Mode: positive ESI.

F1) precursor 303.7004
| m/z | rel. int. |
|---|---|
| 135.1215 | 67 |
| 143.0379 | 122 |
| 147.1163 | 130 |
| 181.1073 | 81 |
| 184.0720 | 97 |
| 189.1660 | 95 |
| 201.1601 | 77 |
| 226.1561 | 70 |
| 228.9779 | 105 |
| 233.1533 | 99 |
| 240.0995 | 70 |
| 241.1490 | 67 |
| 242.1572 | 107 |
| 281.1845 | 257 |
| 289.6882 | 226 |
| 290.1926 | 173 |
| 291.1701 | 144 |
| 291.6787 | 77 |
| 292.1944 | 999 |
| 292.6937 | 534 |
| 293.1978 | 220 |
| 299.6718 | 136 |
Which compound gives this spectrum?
No confident match or formula. Observed at 8.4 min.

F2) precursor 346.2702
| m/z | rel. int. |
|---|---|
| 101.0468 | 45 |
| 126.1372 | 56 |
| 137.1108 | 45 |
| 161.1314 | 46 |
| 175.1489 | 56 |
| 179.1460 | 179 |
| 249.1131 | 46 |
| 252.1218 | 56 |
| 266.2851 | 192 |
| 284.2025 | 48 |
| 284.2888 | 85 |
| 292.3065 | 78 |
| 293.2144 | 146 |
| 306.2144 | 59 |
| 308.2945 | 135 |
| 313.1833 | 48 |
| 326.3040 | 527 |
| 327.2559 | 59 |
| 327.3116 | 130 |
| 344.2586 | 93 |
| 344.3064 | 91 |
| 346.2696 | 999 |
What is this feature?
Fragments: 266.2851 C18H36N+, 161.1314 C12H17+. Best ion formula, uncertain: C20H37NNaO2+. Observed at 8.6 min.

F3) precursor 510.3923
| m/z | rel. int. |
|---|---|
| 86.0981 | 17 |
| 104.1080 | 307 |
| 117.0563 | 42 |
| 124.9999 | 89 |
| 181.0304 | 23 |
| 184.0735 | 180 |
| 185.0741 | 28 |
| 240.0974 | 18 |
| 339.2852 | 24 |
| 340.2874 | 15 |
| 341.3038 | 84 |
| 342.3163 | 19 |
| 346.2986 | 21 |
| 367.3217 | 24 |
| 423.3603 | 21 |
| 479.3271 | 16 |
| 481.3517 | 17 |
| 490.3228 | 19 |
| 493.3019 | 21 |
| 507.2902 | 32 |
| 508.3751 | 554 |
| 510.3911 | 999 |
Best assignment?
Fragment formulas: 341.3038 C21H41O3+, 184.0735 C5H15NO4P+, 124.9999 C2H6O4P+. Composition C26H57NO6P+; not identified further. Observed at 8.7 min.

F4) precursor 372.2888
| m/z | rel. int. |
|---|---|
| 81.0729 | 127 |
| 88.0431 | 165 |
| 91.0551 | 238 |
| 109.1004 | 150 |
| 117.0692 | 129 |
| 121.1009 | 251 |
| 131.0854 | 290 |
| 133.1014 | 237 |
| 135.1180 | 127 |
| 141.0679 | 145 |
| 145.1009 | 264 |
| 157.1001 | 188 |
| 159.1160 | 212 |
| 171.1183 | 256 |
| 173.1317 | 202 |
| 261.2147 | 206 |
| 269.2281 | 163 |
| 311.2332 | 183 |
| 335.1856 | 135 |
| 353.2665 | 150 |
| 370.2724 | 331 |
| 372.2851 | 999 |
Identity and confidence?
Candidate ion formulas, none certain: C24H38NO2+ 0.57. If right, neutral C24H37NO2, [M+H]+. Assuming C24H38NO2+: assigned ions: 145.1009 C11H13+, 131.0854 C10H11+. Observed at 8.5 min.

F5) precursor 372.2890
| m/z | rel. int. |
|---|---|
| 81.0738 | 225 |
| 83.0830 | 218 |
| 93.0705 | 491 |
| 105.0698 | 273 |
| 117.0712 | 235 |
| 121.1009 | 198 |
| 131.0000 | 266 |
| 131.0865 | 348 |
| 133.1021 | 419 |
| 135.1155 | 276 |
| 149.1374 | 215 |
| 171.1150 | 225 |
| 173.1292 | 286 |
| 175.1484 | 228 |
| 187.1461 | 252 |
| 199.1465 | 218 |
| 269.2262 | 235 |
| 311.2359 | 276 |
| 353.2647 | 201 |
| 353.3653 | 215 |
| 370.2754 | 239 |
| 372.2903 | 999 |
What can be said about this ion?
Peaks explained: 135.1155 C10H15+, 93.0705 C7H9+. Composition C24H38NO2+; not identified further. Observed at 8.5 min.

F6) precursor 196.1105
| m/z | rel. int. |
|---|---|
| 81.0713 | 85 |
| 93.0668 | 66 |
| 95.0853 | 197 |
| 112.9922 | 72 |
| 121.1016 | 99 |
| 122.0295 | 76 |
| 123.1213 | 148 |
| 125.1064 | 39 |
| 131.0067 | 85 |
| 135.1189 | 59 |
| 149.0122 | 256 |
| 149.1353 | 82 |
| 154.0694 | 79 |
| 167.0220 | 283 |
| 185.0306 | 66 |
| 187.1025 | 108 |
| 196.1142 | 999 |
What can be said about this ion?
By mass alone: 121.1016 C9H13+, 95.0853 C7H11+. Observed at 8.5 min.

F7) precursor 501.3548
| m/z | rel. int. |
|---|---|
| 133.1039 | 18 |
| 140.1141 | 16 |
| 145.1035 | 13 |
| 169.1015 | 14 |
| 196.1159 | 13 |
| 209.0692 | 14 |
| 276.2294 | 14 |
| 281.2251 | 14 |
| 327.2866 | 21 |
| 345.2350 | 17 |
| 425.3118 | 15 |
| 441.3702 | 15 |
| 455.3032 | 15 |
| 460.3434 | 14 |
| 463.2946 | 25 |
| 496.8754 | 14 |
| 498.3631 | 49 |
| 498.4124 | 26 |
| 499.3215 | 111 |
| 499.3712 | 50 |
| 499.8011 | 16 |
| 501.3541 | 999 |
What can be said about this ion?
Best ion formula, uncertain: C29H50NaO5+. This ion alone may not settle the call. Observed at 8.7 min.

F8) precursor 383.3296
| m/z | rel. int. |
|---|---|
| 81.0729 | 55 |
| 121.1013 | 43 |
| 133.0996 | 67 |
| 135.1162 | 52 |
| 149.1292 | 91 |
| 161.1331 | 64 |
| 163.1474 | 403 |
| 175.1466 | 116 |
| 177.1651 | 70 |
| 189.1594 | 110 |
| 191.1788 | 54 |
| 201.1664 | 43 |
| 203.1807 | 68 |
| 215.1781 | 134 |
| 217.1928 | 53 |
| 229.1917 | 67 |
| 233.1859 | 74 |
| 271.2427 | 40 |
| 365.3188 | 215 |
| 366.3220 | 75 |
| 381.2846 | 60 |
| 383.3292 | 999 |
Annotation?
Precursor loses H2O to 365.3188. Composition C27H43O+; not identified further. This scan alone may not settle the call. Observed at 8.5 min.

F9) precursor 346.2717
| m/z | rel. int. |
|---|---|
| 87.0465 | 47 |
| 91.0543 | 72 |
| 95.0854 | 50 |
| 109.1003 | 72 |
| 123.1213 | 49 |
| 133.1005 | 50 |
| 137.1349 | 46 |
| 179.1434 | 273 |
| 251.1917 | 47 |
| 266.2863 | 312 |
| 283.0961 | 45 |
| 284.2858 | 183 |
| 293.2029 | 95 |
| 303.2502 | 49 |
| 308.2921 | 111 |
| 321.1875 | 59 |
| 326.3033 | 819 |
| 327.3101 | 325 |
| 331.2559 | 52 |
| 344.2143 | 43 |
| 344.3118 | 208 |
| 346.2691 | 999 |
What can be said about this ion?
Best ion formula, uncertain: C20H37NNaO2+. This scan alone may not settle the call. Observed at 8.6 min.

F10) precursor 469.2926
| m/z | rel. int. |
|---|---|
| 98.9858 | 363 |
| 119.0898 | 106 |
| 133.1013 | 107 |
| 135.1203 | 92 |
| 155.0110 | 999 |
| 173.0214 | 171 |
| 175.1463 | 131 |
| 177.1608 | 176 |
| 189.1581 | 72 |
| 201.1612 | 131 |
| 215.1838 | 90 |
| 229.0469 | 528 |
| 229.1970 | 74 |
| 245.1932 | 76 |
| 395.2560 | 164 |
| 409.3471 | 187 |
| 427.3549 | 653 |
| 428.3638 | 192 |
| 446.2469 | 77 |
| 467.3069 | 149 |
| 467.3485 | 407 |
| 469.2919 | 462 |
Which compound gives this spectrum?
Fragment formulas: 395.2560 C19H40O6P+, 229.0469 C6H14O7P+, 173.0214 C3H10O6P+. Best ion formula, uncertain: C22H46O8P+. Some main peaks are unassigned, so the spectrum may be mixed. Observed at 8.3 min.

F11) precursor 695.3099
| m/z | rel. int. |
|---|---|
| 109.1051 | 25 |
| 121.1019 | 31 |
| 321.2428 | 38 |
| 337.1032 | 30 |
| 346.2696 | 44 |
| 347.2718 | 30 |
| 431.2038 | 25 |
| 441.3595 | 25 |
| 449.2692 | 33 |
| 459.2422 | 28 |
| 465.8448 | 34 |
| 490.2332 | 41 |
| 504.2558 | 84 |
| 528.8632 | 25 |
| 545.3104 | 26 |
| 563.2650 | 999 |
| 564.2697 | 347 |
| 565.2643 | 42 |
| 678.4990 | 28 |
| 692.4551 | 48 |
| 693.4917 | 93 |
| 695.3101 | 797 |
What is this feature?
Fragments: 565.2643 C30H37N4O7+, 490.2332 C28H32N3O5+. Likely formula C39H42N4O8 ([M+H]+, ion C39H43N4O8+). Observed at 8.7 min.
Ranked candidates for C39H42N4O8 [M+H]+: C=Cc1c(C)c2cc3[nH]c(cc4nc(cc5nc(cc1[nH]2)C(C)=C5CCC(=O)OC1OC(CO)C(O)C1O)C(CCC(=O)O)=C4C)c(C)c3C=C, p=41%; C=CC1=C(C)C2=CC3=NC(=CC4=NC(=CC5=NC(=CC1=N2)C(C)=C5CC)C(C)=C4CCC(=O)O)C(CCC(=O)OC1OCC(O)C(O)C1O)=C3C (in silico), p=3%; something else, p=56%

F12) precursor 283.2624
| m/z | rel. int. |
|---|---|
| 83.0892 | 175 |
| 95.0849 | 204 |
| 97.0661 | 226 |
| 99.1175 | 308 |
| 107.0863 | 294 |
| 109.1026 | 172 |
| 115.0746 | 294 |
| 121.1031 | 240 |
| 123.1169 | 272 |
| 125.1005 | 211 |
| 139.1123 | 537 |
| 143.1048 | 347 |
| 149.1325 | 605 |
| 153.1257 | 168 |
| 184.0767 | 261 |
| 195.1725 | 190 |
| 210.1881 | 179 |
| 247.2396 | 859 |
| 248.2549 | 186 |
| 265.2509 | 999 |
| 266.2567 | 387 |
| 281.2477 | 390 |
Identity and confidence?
Precursor loses H2O to 265.2509. Composition C18H35O2+; not identified further. This scan alone may not settle the call. Observed at 8.4 min.

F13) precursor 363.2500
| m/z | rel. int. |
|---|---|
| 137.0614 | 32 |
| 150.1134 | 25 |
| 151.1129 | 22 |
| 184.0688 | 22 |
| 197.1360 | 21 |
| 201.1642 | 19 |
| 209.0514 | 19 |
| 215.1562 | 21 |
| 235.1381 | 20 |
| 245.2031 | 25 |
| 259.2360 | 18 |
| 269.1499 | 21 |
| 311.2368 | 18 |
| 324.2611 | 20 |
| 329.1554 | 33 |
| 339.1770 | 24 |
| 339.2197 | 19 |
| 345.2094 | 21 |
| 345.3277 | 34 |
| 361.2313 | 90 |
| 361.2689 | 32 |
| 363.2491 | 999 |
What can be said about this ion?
Best ion formula, uncertain: C20H36NaO4+. This scan alone may not settle the call. Observed at 8.4 min.

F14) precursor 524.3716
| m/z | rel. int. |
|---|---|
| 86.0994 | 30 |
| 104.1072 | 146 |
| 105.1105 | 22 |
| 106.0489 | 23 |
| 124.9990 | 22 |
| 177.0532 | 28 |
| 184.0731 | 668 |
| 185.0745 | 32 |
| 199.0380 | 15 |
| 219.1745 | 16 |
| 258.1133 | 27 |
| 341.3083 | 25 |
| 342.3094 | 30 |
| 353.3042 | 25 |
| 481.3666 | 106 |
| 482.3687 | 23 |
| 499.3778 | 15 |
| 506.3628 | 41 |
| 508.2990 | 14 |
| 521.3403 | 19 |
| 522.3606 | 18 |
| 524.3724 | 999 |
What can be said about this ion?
Precursor loses HNCO to 481.3666. Assigned ions: 481.3666 C25H54O6P+, 184.0731 C5H15NO4P+, 104.1072 C5H14NO+. Composition C26H55NO7P+; not identified further. Class: Glycerophospholipids. Observed at 8.6 min.

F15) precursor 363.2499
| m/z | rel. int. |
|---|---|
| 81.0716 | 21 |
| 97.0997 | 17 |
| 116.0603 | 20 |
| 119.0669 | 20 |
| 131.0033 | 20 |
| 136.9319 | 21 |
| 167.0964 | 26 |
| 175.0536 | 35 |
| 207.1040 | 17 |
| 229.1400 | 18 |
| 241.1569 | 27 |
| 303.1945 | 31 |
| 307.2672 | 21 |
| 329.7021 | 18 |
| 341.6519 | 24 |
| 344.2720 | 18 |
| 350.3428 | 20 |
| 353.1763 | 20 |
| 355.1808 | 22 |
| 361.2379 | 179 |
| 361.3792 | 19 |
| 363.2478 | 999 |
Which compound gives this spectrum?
Best ion formula, uncertain: C20H36NaO4+. This scan alone may not settle the call. Observed at 8.4 min.

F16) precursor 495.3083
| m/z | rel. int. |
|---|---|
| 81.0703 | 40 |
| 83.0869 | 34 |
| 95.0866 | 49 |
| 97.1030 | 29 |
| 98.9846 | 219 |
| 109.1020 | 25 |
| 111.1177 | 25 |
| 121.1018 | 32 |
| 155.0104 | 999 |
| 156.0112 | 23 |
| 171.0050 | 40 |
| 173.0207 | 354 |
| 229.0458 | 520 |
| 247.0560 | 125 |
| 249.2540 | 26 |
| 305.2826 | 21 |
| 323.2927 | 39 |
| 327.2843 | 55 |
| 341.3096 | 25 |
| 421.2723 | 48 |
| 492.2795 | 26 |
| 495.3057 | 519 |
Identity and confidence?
Likely the lipid LPG O-18:2 (C24H47O8P, [M+H]+). Observed at 8.4 min.

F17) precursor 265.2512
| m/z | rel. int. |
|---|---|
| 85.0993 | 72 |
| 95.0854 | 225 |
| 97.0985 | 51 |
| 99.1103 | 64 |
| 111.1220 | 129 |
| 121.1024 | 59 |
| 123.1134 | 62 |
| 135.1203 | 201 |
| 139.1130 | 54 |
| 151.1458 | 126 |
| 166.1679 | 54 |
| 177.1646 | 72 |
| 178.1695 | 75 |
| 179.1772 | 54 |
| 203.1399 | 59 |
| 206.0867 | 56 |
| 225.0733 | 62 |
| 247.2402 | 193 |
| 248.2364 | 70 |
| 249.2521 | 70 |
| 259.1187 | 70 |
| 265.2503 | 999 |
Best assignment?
Precursor loses H2O to 247.2402. Fragments: 247.2402 C18H31+, 95.0854 C7H11+. Composition C18H33O+; not identified further. Observed at 8.4 min.

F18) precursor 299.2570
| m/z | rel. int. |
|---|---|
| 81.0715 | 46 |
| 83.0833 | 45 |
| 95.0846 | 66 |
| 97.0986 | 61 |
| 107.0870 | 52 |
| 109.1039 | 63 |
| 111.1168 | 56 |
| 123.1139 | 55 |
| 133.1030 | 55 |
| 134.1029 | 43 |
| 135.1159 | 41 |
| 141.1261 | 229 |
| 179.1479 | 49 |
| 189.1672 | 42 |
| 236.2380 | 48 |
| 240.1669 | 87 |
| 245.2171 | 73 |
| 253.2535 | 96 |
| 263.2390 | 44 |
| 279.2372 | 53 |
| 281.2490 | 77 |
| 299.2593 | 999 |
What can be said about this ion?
Peaks explained: 253.2535 C17H33O+, 141.1261 C9H17O+, 95.0846 C7H11+. Composition C18H35O3+; not identified further. Observed at 8.7 min.

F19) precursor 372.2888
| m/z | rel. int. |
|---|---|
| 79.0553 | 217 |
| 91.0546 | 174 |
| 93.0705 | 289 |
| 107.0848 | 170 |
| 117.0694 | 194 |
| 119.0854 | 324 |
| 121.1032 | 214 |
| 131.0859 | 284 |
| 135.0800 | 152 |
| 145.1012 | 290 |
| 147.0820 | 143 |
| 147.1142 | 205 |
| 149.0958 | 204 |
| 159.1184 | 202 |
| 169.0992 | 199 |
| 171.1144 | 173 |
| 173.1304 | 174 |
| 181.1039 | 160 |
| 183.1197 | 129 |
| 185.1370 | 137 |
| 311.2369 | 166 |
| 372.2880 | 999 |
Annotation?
Fragment formulas: 145.1012 C11H13+, 119.0854 C9H11+. A weak lead: NAE 22:6, C24H37NO2, [M+H]+. Observed at 8.4 min.

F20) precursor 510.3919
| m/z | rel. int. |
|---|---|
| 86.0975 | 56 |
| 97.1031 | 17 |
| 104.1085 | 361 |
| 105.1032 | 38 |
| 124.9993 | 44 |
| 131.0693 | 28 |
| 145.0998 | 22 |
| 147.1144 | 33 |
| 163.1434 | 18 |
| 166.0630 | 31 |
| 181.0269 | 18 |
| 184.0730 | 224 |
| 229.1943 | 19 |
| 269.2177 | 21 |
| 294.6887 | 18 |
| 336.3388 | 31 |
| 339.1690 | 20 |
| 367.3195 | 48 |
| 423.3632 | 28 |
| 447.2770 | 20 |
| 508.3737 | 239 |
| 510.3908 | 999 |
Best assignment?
Assigned ions: 367.3195 C23H43O3+, 184.0730 C5H15NO4P+, 124.9993 C2H6O4P+. Composition C26H57NO6P+; not identified further. Observed at 8.6 min.

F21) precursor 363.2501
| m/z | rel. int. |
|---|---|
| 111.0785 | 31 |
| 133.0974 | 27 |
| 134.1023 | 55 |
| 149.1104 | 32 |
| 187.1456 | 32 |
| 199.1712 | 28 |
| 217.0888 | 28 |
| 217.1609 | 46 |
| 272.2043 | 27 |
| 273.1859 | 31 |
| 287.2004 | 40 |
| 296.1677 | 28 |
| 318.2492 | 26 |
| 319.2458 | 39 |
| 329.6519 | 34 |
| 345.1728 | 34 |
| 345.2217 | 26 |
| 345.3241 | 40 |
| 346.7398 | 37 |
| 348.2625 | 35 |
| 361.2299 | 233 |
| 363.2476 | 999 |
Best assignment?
Best ion formula, uncertain: C20H36NaO4+. This scan alone may not settle the call. Observed at 8.4 min.

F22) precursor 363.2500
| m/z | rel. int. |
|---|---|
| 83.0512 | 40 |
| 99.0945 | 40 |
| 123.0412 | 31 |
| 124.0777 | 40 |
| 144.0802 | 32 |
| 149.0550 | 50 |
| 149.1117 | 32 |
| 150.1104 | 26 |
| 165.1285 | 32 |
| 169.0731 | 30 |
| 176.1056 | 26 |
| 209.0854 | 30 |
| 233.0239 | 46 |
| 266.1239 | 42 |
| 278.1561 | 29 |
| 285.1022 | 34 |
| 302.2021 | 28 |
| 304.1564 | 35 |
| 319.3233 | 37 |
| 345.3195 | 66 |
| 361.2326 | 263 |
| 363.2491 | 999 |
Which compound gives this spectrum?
By mass alone: 144.0802 C10H10N+. Observed at 8.4 min.

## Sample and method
Source: Mus musculus
Mass spectrometer: maXis
Preparation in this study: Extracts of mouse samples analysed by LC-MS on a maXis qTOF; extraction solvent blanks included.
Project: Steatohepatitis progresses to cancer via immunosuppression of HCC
Keywords: HCC, NAFLD, NASH
